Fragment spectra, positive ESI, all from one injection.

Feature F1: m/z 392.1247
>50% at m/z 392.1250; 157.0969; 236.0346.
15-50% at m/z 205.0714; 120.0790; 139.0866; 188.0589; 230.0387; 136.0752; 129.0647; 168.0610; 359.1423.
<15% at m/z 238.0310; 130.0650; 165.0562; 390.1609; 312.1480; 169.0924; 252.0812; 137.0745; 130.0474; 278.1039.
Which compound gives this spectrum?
Low-mass fragments fit 130.0650 C9H8N+. Possible markers: 130.0650 (indole methylene). Retention 2.1 min.

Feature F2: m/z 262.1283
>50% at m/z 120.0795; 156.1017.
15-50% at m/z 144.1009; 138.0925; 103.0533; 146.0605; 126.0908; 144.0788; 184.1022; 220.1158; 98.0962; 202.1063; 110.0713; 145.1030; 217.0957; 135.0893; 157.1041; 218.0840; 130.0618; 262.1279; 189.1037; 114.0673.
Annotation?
Candidate ion formulas, none certain: C11H20NO6+, score 0.64. The first would be C11H19NO6 as [M+H]+. Under C11H20NO6+: fragment formulas: 220.1158 C9H18NO5+, 202.1063 C9H16NO4+, 156.1017 C8H14NO2+, 146.0605 C9H8NO+, 144.1009 C7H14NO2+, 138.0925 C8H12NO+, 126.0908 C7H12NO+, 120.0795 C8H10N+, 103.0533 C8H7+, 98.0962 C6H12N+. Neutral losses: C2H2O to 220.1158, C2H4O2 to 202.1063. Retention 1.4 min.

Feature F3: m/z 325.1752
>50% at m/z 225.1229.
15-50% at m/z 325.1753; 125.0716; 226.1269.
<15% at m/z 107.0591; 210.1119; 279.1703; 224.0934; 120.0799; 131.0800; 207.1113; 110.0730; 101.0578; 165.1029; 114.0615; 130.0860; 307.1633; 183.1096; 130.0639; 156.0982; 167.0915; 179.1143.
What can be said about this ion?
Candidate ion formulas, none certain: C16H25N2O5+, score 0.80. The first would be C16H24N2O5 as [M+H]+. Under C16H25N2O5+: fragments: 307.1633 C16H23N2O4+, 279.1703 C15H23N2O3+, 225.1229 C11H17N2O3+, 210.1119 C11H16NO3+, 207.1113 C11H15N2O2+, 167.0915 C6H15O5+, 165.1029 C9H13N2O+, 131.0800 C5H11N2O2+, 130.0860 C6H12NO2+, 130.0639 C9H8N+, 125.0716 C6H9N2O+, 120.0799 C8H10N+, 107.0591 C6H7N2+. Neutral losses: CH2O2 to 279.1703. Retention 1.4 min.

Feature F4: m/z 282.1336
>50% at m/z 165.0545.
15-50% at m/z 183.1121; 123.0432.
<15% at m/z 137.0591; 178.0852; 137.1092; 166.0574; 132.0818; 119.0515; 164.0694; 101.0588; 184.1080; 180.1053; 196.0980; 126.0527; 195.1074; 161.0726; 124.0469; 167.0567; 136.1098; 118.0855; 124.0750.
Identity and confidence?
Likely formula C14H19NO5 ([M+H]+, ion C14H20NO5+). Retention 1.3 min.
Peak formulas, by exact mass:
101.0588 C5H9O2+ (C9H11NO3 lost)
118.0855 C5H12NO2+ (C9H8O3 lost)
123.0432 C7H7O2+ (C7H13NO3 lost)
124.0750 C7H10NO+ (C7H10O4 lost)
132.0818 C9H10N+ (C5H10O5 lost)
137.0591 C8H9O2+ (C6H11NO3 lost)
164.0694 C9H10NO2+ (C5H10O3 lost)
165.0545 C9H9O3+ (C5H11NO2 lost)
178.0852 C10H12NO2+ (C4H8O3 lost)
196.0980 C10H14NO3+ (C4H6O2 lost)

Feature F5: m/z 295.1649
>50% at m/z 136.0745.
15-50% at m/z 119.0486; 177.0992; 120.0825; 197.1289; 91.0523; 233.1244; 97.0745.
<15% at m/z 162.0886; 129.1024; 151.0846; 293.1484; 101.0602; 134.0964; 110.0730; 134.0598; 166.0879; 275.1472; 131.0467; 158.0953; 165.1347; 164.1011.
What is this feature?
Ion formula probably C15H23N2O4+. Retention 1.4 min.
Peak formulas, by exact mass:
97.0745 C5H9N2+ (C10H14O4 lost)
101.0602 C5H9O2+ (C10H14N2O2 lost)
119.0486 C8H7O+ (C7H16N2O3 lost)
129.1024 C6H13N2O+ (C9H10O3 lost)
134.0598 C8H8NO+ (C7H15NO3 lost)
134.0964 C9H12N+ (C6H11NO4 lost)
136.0745 C8H10NO+ (C7H13NO3 lost)
158.0953 C11H12N+ (C4H11NO4 lost)
197.1289 C10H17N2O2+ (C5H6O2 lost)

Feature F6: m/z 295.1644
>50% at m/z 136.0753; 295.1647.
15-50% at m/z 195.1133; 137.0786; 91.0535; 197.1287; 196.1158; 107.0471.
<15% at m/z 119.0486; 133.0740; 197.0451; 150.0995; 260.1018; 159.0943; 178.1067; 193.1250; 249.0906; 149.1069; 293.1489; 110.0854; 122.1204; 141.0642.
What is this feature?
Likely formula C15H22N2O4 ([M+H]+, ion C15H23N2O4+). Likely class: Carboxylic acids and derivatives. Retention 2.1 min.
Peak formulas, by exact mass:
91.0535 C7H7+
119.0486 C8H7O+ (C7H16N2O3 lost)
136.0753 C8H10NO+ (C7H13NO3 lost)
141.0642 C6H9N2O2+ (C9H14O2 lost)
149.1069 C9H13N2+ (C6H10O4 lost)
178.1067 C7H16NO4+ (C8H7N lost)
195.1133 C10H15N2O2+ (C5H8O2 lost)
197.1287 C10H17N2O2+ (C5H6O2 lost)
295.1647 C15H23N2O4+ (precursor)

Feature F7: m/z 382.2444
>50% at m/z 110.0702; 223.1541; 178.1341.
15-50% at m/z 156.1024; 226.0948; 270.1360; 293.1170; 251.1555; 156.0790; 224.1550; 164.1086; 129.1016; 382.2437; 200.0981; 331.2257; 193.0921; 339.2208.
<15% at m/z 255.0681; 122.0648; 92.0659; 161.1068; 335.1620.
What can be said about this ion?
Ion formula probably C18H32N5O4+. A better scan would help confirm this. Retention 1.9 min.
Peak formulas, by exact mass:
110.0702 C5H8N3+
129.1016 C6H13N2O+
156.1024 C8H14NO2+
161.1068 C10H13N2+
178.1341 C10H16N3+
193.0921 C5H13N4O4+ (C13H19N lost)
223.1541 C11H19N4O+ (C7H13NO3 lost)
251.1555 C17H19N2+ (CH13N3O4 lost)
382.2437 C18H32N5O4+ (precursor)
Possible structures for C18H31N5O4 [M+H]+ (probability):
CCC(C)C(NC(=O)C(NC(=O)C(N)Cc1cnc[nH]1)C(C)CC)C(=O)O (8%)
CC(C)CC(NC(=O)C(CC(C)C)NC(=O)C(N)Cc1cnc[nH]1)C(=O)O (7%)
CC(C)CC(N)C(=O)NC(Cc1cnc[nH]1)C(=O)NC(CC(C)C)C(=O)O (6%)
CCC(C)C(NC(=O)C(N)Cc1cnc[nH]1)C(=O)NC(CC(C)C)C(=O)O (6%)
CCC(C)C(NC(=O)C(Cc1cnc[nH]1)NC(=O)C(N)CC(C)C)C(=O)O (5%)
something else (68%)

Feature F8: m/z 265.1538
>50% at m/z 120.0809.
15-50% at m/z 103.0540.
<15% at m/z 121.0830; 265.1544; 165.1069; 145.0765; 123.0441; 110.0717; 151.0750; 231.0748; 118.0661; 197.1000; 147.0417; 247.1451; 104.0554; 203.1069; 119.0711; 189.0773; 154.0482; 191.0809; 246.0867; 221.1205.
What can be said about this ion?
Likely formula C14H20N2O3 ([M+H]+, ion C14H21N2O3+). Likely class: Carboxylic acids and derivatives. Retention 1.6 min.
Peak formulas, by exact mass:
103.0540 C8H7+ (C6H14N2O3 lost)
118.0661 C8H8N+ (C6H13NO3 lost)
119.0711 C5H11O3+ (C9H10N2 lost)
120.0809 C8H10N+ (C6H11NO3 lost)
123.0441 C7H7O2+ (C7H14N2O lost)
145.0765 C9H9N2+ (C5H12O3 lost)
151.0750 C9H11O2+ (C5H10N2O lost)
154.0482 C7H8NO3+ (C7H13N lost)
191.0809 C10H11N2O2+ (C4H10O lost)
203.1069 C13H15O2+ (CH6N2O lost)
247.1451 C14H19N2O2+ (H2O lost)
265.1544 C14H21N2O3+ (precursor)

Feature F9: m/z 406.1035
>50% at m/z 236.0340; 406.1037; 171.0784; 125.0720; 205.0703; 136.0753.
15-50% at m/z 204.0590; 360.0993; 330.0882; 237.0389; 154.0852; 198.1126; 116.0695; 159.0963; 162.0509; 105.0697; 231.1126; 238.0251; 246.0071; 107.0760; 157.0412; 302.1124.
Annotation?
Candidate ion formulas, none certain: C18H20N3O6S+, score 0.08. Neutral losses: CH2O2 to 360.0993. Low-mass fragments fit 125.0720 C6H9N2O+, 116.0695 C5H10NO2+, 105.0697 C8H9+. Retention 2.0 min.

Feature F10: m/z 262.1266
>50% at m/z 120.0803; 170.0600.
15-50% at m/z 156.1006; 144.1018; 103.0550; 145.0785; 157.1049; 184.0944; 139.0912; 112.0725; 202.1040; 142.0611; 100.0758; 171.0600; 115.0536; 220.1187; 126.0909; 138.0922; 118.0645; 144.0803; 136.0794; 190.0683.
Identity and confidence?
Neutral losses: C2H4O2 to 202.1040. Low-mass fragments fit 138.0922 C8H12NO+, 103.0550 C8H7+. Retention 1.5 min.

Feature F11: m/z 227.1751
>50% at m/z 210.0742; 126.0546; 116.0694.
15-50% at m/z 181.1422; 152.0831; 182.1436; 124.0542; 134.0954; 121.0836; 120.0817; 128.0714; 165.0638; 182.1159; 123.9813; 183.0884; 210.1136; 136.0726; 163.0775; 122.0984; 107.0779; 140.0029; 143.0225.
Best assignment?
Neutral losses: C2H7N to 182.1159. Low-mass fragments fit 128.0714 C6H10NO2+, 116.0694 C5H10NO2+. Retention 1.4 min.

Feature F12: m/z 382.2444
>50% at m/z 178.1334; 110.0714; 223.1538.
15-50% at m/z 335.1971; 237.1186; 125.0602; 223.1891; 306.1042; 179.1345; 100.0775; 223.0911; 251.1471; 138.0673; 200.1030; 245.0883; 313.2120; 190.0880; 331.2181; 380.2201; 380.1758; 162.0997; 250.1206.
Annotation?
Ion formula probably C18H32N5O4+. A better scan would help confirm this. Retention 1.9 min.
Peak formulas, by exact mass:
110.0714 C5H8N3+
125.0602 C7H9O2+
178.1334 C10H16N3+
200.1030 C8H14N3O3+ (C10H18N2O lost)
223.1538 C11H19N4O+ (C7H13NO3 lost)
313.2120 C16H29N2O4+ (C2H3N3 lost)
Possible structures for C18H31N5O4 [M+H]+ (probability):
CC(C)CC(NC(=O)C(CC(C)C)NC(=O)C(N)Cc1cnc[nH]1)C(=O)O (15%)
CC(C)CC(N)C(=O)NC(Cc1cnc[nH]1)C(=O)NC(CC(C)C)C(=O)O (8%)
CCC(C)C(NC(=O)C(NC(=O)C(N)Cc1cnc[nH]1)C(C)CC)C(=O)O (6%)
CCC(C)C(NC(=O)C(N)Cc1cnc[nH]1)C(=O)NC(CC(C)C)C(=O)O (5%)
CCC(C)C(NC(=O)C(Cc1cnc[nH]1)NC(=O)C(N)CC(C)C)C(=O)O (3%)
something else (63%)

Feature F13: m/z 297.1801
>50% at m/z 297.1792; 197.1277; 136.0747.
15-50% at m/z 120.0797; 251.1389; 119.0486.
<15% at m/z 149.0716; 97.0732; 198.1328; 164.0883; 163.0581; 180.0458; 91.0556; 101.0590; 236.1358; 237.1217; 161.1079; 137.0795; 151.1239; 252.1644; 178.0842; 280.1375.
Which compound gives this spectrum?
Ion formula probably C15H25N2O4+. Retention 1.6 min.
Peak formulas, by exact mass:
91.0556 C7H7+
101.0590 C5H9O2+ (C10H16N2O2 lost)
119.0486 C8H7O+ (C7H18N2O3 lost)
120.0797 C8H10N+ (C7H15NO4 lost)
136.0747 C8H10NO+ (C7H15NO3 lost)
149.0716 C8H9N2O+ (C7H16O3 lost)
151.1239 C9H15N2+ (C6H10O4 lost)
161.1079 C10H13N2+ (C5H12O4 lost)
197.1277 C10H17N2O2+ (C5H8O2 lost)
237.1217 C12H17N2O3+ (C3H8O lost)
251.1389 C13H19N2O3+ (C2H6O lost)
297.1792 C15H25N2O4+ (precursor)

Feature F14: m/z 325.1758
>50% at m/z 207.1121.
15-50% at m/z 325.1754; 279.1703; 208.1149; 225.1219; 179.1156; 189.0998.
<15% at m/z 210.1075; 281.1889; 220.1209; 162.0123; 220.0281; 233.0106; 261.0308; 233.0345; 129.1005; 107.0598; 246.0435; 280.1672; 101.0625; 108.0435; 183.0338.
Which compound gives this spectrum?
Ion formula probably C16H25N2O5+. A better scan would help confirm this. Retention 2.0 min.
Peak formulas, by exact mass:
107.0598 C6H7N2+
108.0435 C6H6NO+
129.1005 C6H13N2O+ (C10H12O4 lost)
207.1121 C11H15N2O2+ (C5H10O3 lost)
225.1219 C11H17N2O3+ (C5H8O2 lost)
279.1703 C15H23N2O3+ (CH2O2 lost)
325.1754 C16H25N2O5+ (precursor)

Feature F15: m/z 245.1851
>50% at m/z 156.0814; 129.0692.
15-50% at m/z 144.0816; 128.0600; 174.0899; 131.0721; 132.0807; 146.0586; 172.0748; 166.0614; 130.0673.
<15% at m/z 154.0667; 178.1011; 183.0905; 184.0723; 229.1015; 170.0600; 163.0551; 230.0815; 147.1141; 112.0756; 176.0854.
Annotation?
Not annotated. Retention 1.6 min.

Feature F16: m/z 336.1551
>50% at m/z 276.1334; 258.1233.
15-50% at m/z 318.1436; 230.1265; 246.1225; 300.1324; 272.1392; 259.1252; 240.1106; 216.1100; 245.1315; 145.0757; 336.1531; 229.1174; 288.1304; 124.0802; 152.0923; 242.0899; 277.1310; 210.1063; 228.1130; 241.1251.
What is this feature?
Candidate ion formulas, none certain: C16H22N3O5+, score 0.68. The first would be C16H21N3O5 as [M+H]+. Under C16H22N3O5+: assigned ions: 318.1436 C16H20N3O4+, 300.1324 C16H18N3O3+, 276.1334 C14H18N3O3+, 272.1392 C15H18N3O2+, 258.1233 C14H16N3O2+, 246.1225 C13H16N3O2+, 229.1174 C10H17N2O4+, 228.1130 C13H14N3O+, 210.1063 C6H16N3O5+, 152.0923 C5H14NO4+, 145.0757 C9H9N2+. Neutral losses: H2O to 318.1436, 2 H2O to 300.1324, C2H4O2 to 276.1334, CH2O2 + H2O to 272.1392. Retention 1.4 min.

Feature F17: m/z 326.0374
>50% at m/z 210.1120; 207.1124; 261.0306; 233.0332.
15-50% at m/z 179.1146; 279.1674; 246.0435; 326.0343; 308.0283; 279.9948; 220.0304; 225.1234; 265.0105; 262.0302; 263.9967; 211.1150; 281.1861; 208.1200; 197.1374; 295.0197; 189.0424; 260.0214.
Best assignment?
Ion formula probably C11H12N5O3S2+. Much of the strong signal is not assigned to this ion. Retention 1.8 min.

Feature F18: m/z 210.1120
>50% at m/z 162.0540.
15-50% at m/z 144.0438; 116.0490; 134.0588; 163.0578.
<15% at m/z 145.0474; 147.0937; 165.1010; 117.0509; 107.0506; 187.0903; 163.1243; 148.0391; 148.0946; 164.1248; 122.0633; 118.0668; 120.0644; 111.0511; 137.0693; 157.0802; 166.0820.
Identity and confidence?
Ion formula probably C11H16NO3+. A better scan would help confirm this. Retention 1.8 min.
Peak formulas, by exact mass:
116.0490 C8H6N+ (C3H10O3 lost)
120.0644 C4H10NO3+ (C7H6 lost)
134.0588 C8H8NO+ (C3H8O2 lost)
144.0438 C9H6NO+ (C2H10O2 lost)
148.0391 C8H6NO2+ (C3H10O lost)
162.0540 C9H8NO2+ (C2H8O lost)

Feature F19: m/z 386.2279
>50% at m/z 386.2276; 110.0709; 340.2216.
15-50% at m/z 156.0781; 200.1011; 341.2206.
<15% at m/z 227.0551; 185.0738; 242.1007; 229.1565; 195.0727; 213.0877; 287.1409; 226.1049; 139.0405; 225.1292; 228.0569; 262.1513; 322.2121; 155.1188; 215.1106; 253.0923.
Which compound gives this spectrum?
Candidate ion formulas, none certain: C18H32N3O6+, score 0.51. The first would be C18H31N3O6 as [M+H]+. Under C18H32N3O6+: main product ions: 340.2216 C17H30N3O4+, 322.2121 C17H28N3O3+, 287.1409 C16H19N2O3+, 242.1007 C11H16NO5+, 227.0551 C10H11O6+, 225.1292 C16H17O+, 213.0877 C9H13N2O4+, 200.1011 C8H14N3O3+, 155.1188 C8H15N2O+, 110.0709 C5H8N3+. Neutral losses: CH2O2 to 340.2216, CH2O2 + H2O to 322.2121. Retention 2.0 min.

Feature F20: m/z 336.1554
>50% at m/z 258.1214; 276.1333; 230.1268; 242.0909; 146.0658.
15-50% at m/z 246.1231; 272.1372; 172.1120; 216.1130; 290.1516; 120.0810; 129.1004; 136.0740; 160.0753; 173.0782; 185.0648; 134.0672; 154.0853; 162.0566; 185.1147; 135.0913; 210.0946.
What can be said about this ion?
Neutral losses: CH2O2 to 290.1516, C2H4O2 to 276.1333, CH2O2 + H2O to 272.1372. Low-mass fragments fit 172.1120 C12H14N+, 120.0810 C8H10N+. Possible markers: 120.0810 (phenylalanine immonium). Retention 1.3 min.

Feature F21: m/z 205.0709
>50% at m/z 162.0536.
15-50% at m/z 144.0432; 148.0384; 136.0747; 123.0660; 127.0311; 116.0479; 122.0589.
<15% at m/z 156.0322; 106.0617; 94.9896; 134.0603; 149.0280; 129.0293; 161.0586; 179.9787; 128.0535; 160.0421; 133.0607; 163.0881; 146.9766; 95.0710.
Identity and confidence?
Ion formula probably C8H13O6+. This spectrum alone may not be enough to confirm it. Retention 2.1 min.

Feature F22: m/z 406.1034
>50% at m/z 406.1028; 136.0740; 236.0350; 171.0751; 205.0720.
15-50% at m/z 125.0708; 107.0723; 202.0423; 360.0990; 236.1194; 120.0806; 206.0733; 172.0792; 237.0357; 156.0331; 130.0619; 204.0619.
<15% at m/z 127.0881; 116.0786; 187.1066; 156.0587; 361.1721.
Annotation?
Candidate ion formulas, none certain: C18H20N3O6S+, score 0.10. Neutral losses: CH2O2 to 360.0990. Low-mass fragments fit 120.0806 C8H10N+. Possible markers: 120.0806 (phenylalanine immonium). Retention 2.0 min.

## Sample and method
The study covers: Homo sapiens, Rattus norvegicus
Instrument: maXis
Preparation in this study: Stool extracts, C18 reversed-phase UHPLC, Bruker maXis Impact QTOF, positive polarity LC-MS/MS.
Material: stool
Method: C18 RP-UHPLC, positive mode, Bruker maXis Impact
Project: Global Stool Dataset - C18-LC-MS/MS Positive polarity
